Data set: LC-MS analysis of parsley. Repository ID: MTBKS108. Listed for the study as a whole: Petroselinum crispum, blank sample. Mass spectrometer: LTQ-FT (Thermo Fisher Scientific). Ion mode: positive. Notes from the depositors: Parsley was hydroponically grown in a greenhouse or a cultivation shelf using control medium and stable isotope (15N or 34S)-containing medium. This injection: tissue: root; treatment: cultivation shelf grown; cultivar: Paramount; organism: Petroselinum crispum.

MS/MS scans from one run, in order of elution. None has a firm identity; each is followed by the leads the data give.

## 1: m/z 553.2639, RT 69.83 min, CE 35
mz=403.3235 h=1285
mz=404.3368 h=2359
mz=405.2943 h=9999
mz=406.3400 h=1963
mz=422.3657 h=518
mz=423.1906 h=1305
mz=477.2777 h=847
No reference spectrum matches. Tentative formulas, best first: C23H46N4O5PS2+ (82% of fragment height).

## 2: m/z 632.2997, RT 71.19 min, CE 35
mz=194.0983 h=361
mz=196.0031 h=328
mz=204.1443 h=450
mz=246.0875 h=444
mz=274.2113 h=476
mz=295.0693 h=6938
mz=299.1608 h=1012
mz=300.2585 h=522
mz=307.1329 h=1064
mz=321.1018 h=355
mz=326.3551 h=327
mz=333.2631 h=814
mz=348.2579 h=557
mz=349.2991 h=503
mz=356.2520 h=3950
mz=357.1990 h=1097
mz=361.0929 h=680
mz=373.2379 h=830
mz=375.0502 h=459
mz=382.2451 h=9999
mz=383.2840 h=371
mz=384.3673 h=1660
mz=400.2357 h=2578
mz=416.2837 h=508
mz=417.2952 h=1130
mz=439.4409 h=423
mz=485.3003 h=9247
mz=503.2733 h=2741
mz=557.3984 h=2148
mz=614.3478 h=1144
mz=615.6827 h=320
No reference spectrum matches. Tentative formulas, best first: C32H46N3O8S+ (86% of fragment height).

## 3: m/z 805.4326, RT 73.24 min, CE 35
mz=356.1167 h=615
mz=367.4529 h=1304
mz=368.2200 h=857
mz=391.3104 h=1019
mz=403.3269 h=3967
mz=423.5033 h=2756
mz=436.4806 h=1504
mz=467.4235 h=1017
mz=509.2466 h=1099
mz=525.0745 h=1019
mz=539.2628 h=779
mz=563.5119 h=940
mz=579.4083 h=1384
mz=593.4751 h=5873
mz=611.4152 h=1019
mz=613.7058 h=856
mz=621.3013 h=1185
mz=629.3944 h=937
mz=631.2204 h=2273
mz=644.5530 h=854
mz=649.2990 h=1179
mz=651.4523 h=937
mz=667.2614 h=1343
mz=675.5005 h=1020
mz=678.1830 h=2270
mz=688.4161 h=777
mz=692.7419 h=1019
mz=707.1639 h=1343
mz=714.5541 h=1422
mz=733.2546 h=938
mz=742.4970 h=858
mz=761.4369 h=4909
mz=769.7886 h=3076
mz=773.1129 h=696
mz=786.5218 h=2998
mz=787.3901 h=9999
Tentative composition C41H66NaO14+. Much of the strong signal is not assigned to this ion.
